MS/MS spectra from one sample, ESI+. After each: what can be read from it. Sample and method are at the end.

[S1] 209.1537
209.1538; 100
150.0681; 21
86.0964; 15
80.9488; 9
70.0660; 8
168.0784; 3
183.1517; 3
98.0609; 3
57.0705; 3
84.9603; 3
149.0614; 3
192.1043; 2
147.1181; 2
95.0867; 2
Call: By mass alone: 95.0867 C7H11+, 86.0964 C5H12N+, 57.0705 C4H9+. Commonly read as 86.0964 (leucine or isoleucine immonium), though other structures fit. RT 4.5 min.

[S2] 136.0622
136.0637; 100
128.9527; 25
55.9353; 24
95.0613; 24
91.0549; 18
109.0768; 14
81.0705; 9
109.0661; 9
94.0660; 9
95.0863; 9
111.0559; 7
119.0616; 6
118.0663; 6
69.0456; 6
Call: Tentative composition C5H6N5+. This spectrum alone may not be enough to confirm it. RT 5.0 min.

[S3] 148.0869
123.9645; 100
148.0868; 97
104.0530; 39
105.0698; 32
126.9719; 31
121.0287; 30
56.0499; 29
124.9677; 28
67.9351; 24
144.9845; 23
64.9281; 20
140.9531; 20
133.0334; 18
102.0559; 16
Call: Tentative composition C8H10N3+. This scan alone may not settle the call. Some main peaks are unassigned, so the spectrum may be mixed. RT 5.1 min.

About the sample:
Instrument: Q-Exactive
This injection: run type: blank
Title: Mouse Fecal Metabolites
